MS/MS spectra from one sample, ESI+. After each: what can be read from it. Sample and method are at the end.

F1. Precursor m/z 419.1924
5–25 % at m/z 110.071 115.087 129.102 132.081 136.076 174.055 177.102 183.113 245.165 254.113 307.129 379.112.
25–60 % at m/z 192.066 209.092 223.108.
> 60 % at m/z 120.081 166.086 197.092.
C20H27N4O6+; most likely C20H26N4O6 as [M+H]+. No structure assigned. Confidence 0.88. Observed at 180 s.
Peaks:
- 307.129 C15H19N2O5+ (C5H8N2O lost)
- 254.113 C11H16N3O4+ (C9H11NO2 lost)
- 245.165 C15H21N2O+ (C5H6N2O5 lost)
- 223.108 C11H15N2O3+ (C9H12N2O3 lost)
- 209.092 C10H13N2O3+
- 197.092 C9H13N2O3+
- 192.066 C10H10NO3+
- 183.113 C9H15N2O2+
- 177.102 C10H13N2O+
- 174.055 C10H8NO2+
- 166.086 C9H12NO2+
- 136.076 C8H10NO+
- 132.081 C9H10N+
- 115.087 C5H11N2O+
- 110.071 C5H8N3+

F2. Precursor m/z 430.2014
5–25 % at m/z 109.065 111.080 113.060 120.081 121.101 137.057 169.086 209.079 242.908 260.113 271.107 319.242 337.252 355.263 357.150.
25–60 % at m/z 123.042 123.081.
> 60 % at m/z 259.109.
Low-mass fragments fit 123.081 C8H11O+, 121.101 C9H13+, 113.060 C6H9O2+, 111.080 C7H11O+, 109.065 C7H9O+. No confident formula. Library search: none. Observed at 315 s.

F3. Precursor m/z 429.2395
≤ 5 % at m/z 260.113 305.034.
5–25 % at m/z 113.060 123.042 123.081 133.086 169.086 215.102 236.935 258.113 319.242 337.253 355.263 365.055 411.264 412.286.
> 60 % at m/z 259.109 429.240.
Low-mass fragments fit 133.086 C6H13O3+, 123.081 C8H11O+, 113.060 C6H9O2+. No confident formula. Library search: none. Observed at 316 s.

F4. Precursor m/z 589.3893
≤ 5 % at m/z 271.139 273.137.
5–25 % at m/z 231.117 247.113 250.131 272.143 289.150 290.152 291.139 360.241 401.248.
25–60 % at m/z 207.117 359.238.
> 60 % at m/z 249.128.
Tentative composition C38H53O5+. Confidence 0.55. Observed at 316 s.
Peaks:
- 401.248 C28H33O2+ (C10H20O3 lost)
- 359.238 C26H31O+
- 291.139 C20H19O2+
- 290.152 C17H22O4+•
- 249.128 C18H17O+
- 247.113 C18H15O+
- 231.117 C18H15+
- 207.117 C16H15+

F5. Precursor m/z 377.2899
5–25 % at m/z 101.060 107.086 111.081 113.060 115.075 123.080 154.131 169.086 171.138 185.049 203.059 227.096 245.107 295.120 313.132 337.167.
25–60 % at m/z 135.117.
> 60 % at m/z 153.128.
Tentative composition C20H41O6+. Confidence 0.80. Observed at 317 s.
Peaks:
- 171.138 C10H19O2+
- 169.086 C9H13O3+
- 153.128 C10H17O+
- 135.117 C10H15+
- 123.080 C8H11O+
- 115.075 C6H11O2+
- 113.060 C6H9O2+
- 111.081 C7H11O+
- 107.086 C8H11+
- 101.060 C5H9O2+

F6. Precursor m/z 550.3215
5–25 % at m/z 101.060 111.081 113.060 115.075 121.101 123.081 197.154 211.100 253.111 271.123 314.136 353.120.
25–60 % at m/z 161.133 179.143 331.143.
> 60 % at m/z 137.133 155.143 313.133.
Low-mass fragments fit 161.133 C12H17+, 155.143 C10H19O+, 137.133 C10H17+, 123.081 C8H11O+, 121.101 C9H13+, 115.075 C6H11O2+, 113.060 C6H9O2+, 111.081 C7H11O+, 101.060 C5H9O2+. No confident formula. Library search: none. Observed at 364 s.

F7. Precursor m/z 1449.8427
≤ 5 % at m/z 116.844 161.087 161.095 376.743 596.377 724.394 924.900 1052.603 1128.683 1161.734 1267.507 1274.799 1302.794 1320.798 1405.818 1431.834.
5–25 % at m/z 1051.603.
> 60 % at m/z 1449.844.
Mass differences fit H2O to 1431.834, C5H7NO3 to 1320.798. No confident formula. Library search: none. Observed at 428 s.

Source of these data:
Organism or sample type: Pseudomonas sp. OK266
Mass spectrometer: Q Exactive
Strain: Pseudomonas sp. OK266
Method: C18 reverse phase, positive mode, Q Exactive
Extract: methanol-water (1:1)
Material: culture supernatant
Medium: R2A
Title: Populus trees 153 microbial isolates
